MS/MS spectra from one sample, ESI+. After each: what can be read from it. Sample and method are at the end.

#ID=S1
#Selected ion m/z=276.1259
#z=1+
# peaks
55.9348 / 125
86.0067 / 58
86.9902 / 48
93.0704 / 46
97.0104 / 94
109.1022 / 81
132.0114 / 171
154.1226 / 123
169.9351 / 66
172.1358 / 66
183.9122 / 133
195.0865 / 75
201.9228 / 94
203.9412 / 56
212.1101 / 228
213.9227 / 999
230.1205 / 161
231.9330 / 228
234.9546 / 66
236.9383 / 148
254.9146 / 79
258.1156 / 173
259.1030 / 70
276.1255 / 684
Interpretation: Tentative composition C12H22NO4S+. The call may need more than this one scan. Much of the strong signal is not assigned to this ion. Eluted at 133 s.

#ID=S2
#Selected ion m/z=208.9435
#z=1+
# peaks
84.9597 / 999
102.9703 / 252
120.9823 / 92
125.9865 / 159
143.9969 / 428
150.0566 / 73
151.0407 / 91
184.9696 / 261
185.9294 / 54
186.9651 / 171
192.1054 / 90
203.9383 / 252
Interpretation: Likely inorganic or metal-containing ion. Eluted at 124 s.

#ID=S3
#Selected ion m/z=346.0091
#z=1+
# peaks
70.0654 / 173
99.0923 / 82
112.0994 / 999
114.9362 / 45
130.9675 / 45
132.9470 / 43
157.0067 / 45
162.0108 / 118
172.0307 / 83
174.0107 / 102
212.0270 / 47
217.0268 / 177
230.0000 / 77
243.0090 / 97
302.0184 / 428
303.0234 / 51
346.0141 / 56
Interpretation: Neutral losses: CO2 to 302.0184. Fragments with one fitting formula: 99.0923 C5H11N2+, 70.0654 C4H8N+. Eluted at 128 s.

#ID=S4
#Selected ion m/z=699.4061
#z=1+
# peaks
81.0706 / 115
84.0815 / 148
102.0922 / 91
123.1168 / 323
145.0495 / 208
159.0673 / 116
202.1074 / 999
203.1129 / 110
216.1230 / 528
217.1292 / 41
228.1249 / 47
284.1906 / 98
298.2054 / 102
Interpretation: Fragments with one fitting formula: 123.1168 C9H15+, 102.0922 C5H12NO+, 84.0815 C5H10N+, 81.0706 C6H9+. Eluted at 132 s.

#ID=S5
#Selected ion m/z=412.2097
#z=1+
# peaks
60.0815 / 45 = C3H10N+
86.0964 / 142 = C5H12N+
104.1069 / 970 = C5H14NO+
105.1114 / 66
125.0014 / 60
184.0733 / 999 = C5H15NO4P+
394.2074 / 50
412.2082 / 260 = precursor
Interpretation: A weak lead: LPC 9:1;O, C17H34NO8P, [M+H]+. Eluted at 131 s.

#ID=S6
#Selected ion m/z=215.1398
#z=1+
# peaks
56.0498 / 127 = C3H6N+
67.0546 / 49 = C5H7+
74.0970 / 61 = C4H12N+
109.1012 / 201 = C8H13+
126.0926 / 76
137.0962 / 233 = C9H13O+ (loss of CH6N2O2)
154.1225 / 999 = C9H16NO+ (loss of CH3NO2)
155.1278 / 97
172.1331 / 412 = C9H18NO2+ (loss of HNCO)
192.9506 / 98
193.9498 / 68
198.1127 / 207 = C10H16NO3+ (loss of NH3)
Interpretation: [M+H]+ of C10H18N2O3, probably Dethiobiotin, CC1NC(=O)NC1CCCCCC(=O)O. Eluted at 123 s.
Candidates for C10H18N2O3 [M+H]+, with the chance of each: Dethiobiotin, CC1NC(=O)NC1CCCCCC(=O)O: 0.75 | other: 0.25

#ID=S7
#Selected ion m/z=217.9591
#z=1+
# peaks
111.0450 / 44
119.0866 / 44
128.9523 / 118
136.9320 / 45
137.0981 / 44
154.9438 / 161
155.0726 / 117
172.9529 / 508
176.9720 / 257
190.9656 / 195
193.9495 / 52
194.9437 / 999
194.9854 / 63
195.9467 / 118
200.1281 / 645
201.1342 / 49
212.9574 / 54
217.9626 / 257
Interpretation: Likely inorganic or metal-containing ion. Eluted at 130 s.

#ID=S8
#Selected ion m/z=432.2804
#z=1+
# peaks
89.0596 / 999 = C4H9O2+
90.0636 / 49
133.0859 / 672 = C6H13O3+
134.0906 / 51
177.1120 / 203 = C8H17O4+
415.2606 / 160
Interpretation: [M+NH4]+ of C18H38O10, probably Nonaethylene glycol, OCCOCCOCCOCCOCCOCCOCCOCCOCCO. Class: Organooxygen compounds. Eluted at 125 s.
Candidates for C18H38O10 [M+NH4]+, with the chance of each: Nonaethylene glycol, OCCOCCOCCOCCOCCOCCOCCOCCOCCO: 0.86 | other: 0.14

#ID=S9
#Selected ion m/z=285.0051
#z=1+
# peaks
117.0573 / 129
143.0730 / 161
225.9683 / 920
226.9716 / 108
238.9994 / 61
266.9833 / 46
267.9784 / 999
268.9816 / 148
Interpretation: Tentative composition C11H12BrN2O2+. The selected precursor is its M+2 isotope peak. Eluted at 124 s.

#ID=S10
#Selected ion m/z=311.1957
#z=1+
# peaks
98.0964 / 122 = C6H12N+
114.0926 / 58
116.1084 / 53
156.1403 / 297
174.1488 / 999 = C9H20NO2+
175.1522 / 99
178.0863 / 176 = C10H12NO2+
311.1956 / 216 = precursor
Interpretation: Tentative composition C16H27N2O4+. Eluted at 125 s.
Candidates for C16H26N2O4 [M+H]+, with the chance of each: CC(O)CN(CC(C)O)CC(C)OC(=O)Nc1ccccc1 (in silico): 0.15 | other: 0.85

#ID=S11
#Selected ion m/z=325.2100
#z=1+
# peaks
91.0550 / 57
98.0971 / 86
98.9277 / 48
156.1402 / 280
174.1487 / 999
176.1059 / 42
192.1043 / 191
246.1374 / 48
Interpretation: Fragments with one fitting formula: 98.0971 C6H12N+, 91.0550 C7H7+. Eluted at 128 s.

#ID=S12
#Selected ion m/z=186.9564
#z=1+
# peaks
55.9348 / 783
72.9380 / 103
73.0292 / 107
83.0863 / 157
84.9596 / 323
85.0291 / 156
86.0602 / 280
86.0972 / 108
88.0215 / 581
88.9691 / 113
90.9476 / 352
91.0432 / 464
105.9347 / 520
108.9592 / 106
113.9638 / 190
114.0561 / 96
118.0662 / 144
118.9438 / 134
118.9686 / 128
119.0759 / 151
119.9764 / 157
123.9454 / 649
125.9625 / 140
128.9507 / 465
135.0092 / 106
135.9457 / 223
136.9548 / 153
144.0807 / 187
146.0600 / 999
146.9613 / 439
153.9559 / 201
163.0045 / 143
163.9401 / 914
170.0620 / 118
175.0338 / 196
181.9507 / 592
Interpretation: Likely inorganic or metal-containing ion. Eluted at 134 s.

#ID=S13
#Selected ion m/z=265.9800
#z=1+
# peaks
117.0573 / 473 = C8H7N+•
143.0729 / 362 = C10H9N+•
145.0536 / 63
187.0655 / 92
223.9496 / 60
223.9703 / 999 = C9H7BrNO+ (loss of C2H2O)
224.9773 / 107 = C9H8BrNO+•
225.9684 / 694
265.9805 / 356 = precursor
Interpretation: Tentative composition C11H9BrNO2+. Eluted at 125 s.

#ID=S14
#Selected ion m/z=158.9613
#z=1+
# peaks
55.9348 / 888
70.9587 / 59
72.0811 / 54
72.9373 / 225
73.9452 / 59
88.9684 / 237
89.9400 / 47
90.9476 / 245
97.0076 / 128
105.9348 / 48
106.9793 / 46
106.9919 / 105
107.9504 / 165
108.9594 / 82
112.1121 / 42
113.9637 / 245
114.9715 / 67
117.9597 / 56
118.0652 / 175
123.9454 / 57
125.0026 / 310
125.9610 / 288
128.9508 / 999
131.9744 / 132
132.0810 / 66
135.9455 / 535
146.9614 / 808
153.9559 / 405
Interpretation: Likely inorganic or metal-containing ion. Eluted at 132 s.

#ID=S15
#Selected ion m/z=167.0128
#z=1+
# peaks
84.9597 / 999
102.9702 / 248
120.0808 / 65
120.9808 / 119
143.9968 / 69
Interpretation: Likely inorganic or metal-containing ion. Eluted at 131 s.

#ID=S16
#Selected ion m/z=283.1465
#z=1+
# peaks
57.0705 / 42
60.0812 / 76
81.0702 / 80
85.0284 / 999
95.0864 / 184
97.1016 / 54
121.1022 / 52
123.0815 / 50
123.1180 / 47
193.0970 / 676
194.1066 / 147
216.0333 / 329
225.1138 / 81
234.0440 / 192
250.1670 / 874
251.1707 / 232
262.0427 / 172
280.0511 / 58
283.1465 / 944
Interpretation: Fragments with one fitting formula: 121.1022 C9H13+, 97.1016 C7H13+, 95.0864 C7H11+, 85.0284 C4H5O2+, 81.0702 C6H9+, 60.0812 C3H10N+. Candidate ion formulas, none certain: C14H23N2O2S+, score 0.20. Eluted at 134 s.

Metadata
Organism or sample type: Homo sapiens
MS platform: Q Exactive
Preparation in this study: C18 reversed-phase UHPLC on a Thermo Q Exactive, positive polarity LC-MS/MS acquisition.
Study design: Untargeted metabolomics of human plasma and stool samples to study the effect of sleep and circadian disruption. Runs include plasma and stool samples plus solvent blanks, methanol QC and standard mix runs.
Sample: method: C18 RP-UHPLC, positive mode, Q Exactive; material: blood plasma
Project: ONR HumanStudy
Accession: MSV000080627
